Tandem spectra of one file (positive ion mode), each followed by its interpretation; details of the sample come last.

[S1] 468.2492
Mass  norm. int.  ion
177.0546  100  C10H9O3+
234.1122  54  C13H16NO3+
147.0438  54  C9H7O2+
204.1017  52  C12H14NO2+
292.2018  37  C16H26N3O2+
322.2124  35  C17H28N3O3+
72.0809  35  C4H10N+
468.2518  33  C26H34N3O5+ (precursor)
327.1331  27  C18H19N2O4+
145.0285  25  C9H5O2+
ID: Tentatively COc1cc(C=CC(=O)NCCCCNCCCNC(=O)C=Cc2ccc(O)cc2)ccc1O or a related isomer (C26H33N3O5, [M+H]+). Confidence 0.52. Retention time: 3.1 min.
Candidates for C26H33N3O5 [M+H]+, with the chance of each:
0.22 COc1cc(C=CC(=O)NCCCN(CCCCN)C(=O)C=Cc2ccc(O)cc2)ccc1O
0.21 COc1cc(C=CC(=O)N(CCCCN)CCCNC(=O)C=Cc2ccc(O)cc2)ccc1O
0.05 COc1cc(C=CC(=O)N(CCCN)CCCCNC(=O)C=Cc2ccc(O)cc2)ccc1O
0.03 COc1cc(C=CC(=O)NCCCCNCCCNC(=O)C=Cc2ccc(O)cc2)ccc1O
0.49 something else

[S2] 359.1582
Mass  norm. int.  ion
359.1575  100  C17H24N2NaO5+ (precursor)
204.0630  48  C9H11NNaO3+
206.0418  11  C8H9NNaO4+
86.0964  8  C5H12N+
327.1303  6  C16H20N2NaO4+ loss of CH4O
199.1811  2
84.0808  2  C5H10N+
146.0580  2  C7H9NNaO+
221.0652  2
137.8770  2
ID: Best ion formula, uncertain: C17H24N2NaO5+. Confidence 0.62. Retention time: 3.2 min.

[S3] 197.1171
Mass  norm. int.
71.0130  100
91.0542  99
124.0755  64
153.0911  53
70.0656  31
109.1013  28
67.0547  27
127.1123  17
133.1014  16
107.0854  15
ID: Losses from the precursor: CH2O2 + H2O to 133.1014. Small ions: 153.0911 C9H13O2+, 133.1014 C10H13+, 127.1123 C8H15O+, 124.0755 C7H10NO+, 109.1013 C8H13+, 107.0854 C8H11+, 91.0542 C7H7+, 71.0130 C3H3O2+, 67.0547 C5H7+. Commonly read as 91.0542 (benzyl or tropylium), though other structures fit. Retention time: 3.1 min.

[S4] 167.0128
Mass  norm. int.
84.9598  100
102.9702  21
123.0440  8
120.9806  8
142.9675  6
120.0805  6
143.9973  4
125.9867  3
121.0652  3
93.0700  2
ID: Probably not a sample metabolite as such: calcium adduct ion, CaC5H7N2O2+. Confidence 0.86. Retention time: 3.2 min.

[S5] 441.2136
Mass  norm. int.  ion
441.2120  100  C23H29N4O5+ (precursor)
98.0600  50  C5H8NO+
225.0909  33  C15H13O2+
97.0760  24  C5H9N2+
267.1010  19  C17H15O3+
157.1085  18  C6H13N4O+
285.1117  16  C17H17O4+
115.0868  13  C5H11N2O+
70.0655  13  C4H8N+
72.0809  13  C4H10N+
ID: Ion C23H29N4O5+, likely [M+H]+ of C23H28N4O5; structure open. Confidence 0.76. Retention time: 3.1 min.
Candidates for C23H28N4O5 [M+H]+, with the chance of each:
0.13 N=C(N)NCCCCNC(=O)C1c2cc(CCC(=O)O)ccc2OC1c1ccc(O)cc1 (in silico)
0.03 N=C(N)NCCCCNC(=O)C1C(c2ccc(O)cc2)C(C(=O)O)C1c1ccc(O)cc1 (in silico)
0.84 something else

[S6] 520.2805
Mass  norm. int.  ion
206.1176  100  C12H16NO2+
520.2812  33  C30H38N3O5+ (precursor)
220.1333  22  C13H18NO2+
425.2430  21  C25H33N2O4+ loss of C5H5NO
107.0489  16  C7H7O+
112.1119  10  C7H14N+
149.0593  9  C9H9O2+
277.1904  8  C16H25N2O2+
207.1210  5
70.0654  4  C4H8N+
ID: Best ion formula, uncertain: C30H38N3O5+. A better scan would help confirm this. Confidence 0.82. Retention time: 3.0 min.

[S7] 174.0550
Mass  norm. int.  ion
146.0599  100  C9H8NO+ loss of CO
132.0809  10
70.0653  9
145.1012  8
145.0649  5
148.9770  3
132.0446  3
91.0542  3
147.0632  3
150.0138  3
ID: Best ion formula, uncertain: C10H8NO2+. May be an in-source fragment. Confidence 0.87. Retention time: 3.2 min.

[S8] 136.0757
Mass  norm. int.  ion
136.0757  100  C8H10NO+ (precursor)
107.0855  37
91.0542  33  C7H7+ loss of CH3NO
93.0697  16  C7H9+ loss of HNCO
118.0651  13  C8H8N+ loss of H2O
79.0543  10  C6H7+ loss of C2H3NO
108.0888  9
122.0364  8
108.0805  7  C7H10N+ loss of CO
81.0701  4  C6H9+ loss of C2HNO
ID: The ion is C8H10NO+. Confidence 1.00. Retention time: 3.2 min.

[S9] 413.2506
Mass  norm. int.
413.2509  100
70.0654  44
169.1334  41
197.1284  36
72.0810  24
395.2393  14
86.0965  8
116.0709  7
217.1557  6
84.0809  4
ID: Losses from the precursor: H2O to 395.2393. Candidate ion formulas, none certain: C18H33N6O5+ 0.70. Top candidate: [M+H]+ of C18H32N6O5. Under C18H33N6O5+: peaks explained: 395.2393 C18H31N6O4+, 197.1284 C10H17N2O2+, 169.1334 C9H17N2O+, 116.0709 C5H10NO2+, 86.0965 C5H12N+, 84.0809 C5H10N+, 72.0810 C4H10N+, 70.0654 C4H8N+. Retention time: 3.1 min.

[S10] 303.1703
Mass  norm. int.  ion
180.1018  100  C10H14NO2+
124.0756  23  C7H10NO+
303.1704  11  C17H23N2O3+ (precursor)
239.0960  10
243.1494  4
257.1042  4
138.0915  4
120.0808  3
181.1053  3
84.0813  3
ID: Best ion formula, uncertain: C17H23N2O3+. Confidence 0.53. Retention time: 3.1 min.

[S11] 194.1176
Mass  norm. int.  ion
194.1174  100  C11H16NO2+ (precursor)
135.0440  62  C8H7O2+ loss of C3H9N
58.0656  18  C3H8N+
107.0490  5  C7H7O+ loss of C4H9NO
71.9521  4
147.1169  2
175.1113  2
133.1008  2
81.0701  1
93.0701  1
ID: Tentatively (4-carboxyphenyl)methyl-trimethylazanium, C[N+](C)(C)Cc1ccc(C(=O)O)cc1 or a related isomer (C11H16NO2, [M]+). Confidence 0.52. Retention time: 3.2 min.
Candidates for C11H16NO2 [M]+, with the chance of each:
0.49 (4-carboxyphenyl)methyl-trimethylazanium, C[N+](C)(C)Cc1ccc(C(=O)O)cc1
0.06 (3-carboxyphenyl)methyl-trimethylazanium, C[N+](C)(C)Cc1cccc(C(=O)O)c1
0.45 something else

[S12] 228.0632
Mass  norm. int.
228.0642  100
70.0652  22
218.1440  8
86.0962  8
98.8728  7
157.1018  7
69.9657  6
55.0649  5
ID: Small ions: 86.0962 C5H12N+, 70.0652 C4H8N+. Commonly read as 86.0962 (leucine or isoleucine immonium), 70.0652 (proline immonium), though other structures fit. Retention time: 3.2 min.

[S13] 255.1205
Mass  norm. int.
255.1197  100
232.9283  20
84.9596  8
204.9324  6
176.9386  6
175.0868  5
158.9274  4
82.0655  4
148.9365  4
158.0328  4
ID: Reads as inorganic or metal-containing ion. A better scan would help confirm this. Confidence 0.76. Retention time: 3.2 min.

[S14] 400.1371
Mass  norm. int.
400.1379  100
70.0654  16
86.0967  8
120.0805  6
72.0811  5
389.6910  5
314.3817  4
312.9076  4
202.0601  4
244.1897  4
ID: Small ions: 120.0805 C8H10N+, 86.0967 C5H12N+, 72.0811 C4H10N+, 70.0654 C4H8N+. Commonly read as 120.0805 (phenylalanine immonium), 86.0967 (leucine or isoleucine immonium), 70.0654 (proline immonium), though other structures fit. Candidate ion formulas, none certain: C14H27NO10P+ 0.14. Retention time: 3.0 min.

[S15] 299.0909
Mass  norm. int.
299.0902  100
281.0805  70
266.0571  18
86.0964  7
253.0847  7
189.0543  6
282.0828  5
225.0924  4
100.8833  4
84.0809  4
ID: Losses from the precursor: H2O to 281.0805, CH2O2 to 253.0847. Small ions: 86.0964 C5H12N+, 84.0809 C5H10N+. Retention time: 3.2 min.

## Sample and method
Species: Mus musculus
Acquired on: Q Exactive
Study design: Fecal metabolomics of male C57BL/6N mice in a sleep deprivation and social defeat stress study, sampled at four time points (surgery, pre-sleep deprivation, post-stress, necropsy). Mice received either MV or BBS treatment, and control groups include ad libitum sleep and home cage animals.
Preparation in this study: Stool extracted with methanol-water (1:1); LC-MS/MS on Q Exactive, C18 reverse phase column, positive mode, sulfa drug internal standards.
Latitude and longitude as deposited: 42.06 N, 87.67 W
Strain: C57BL/6N
Extract: methanol-water (1:1)
Treatment: MV
Time: pre sleep deprivation
Material: stool
Sleep: ad libitum
Method: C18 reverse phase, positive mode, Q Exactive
Title: ONR Primary - Stool
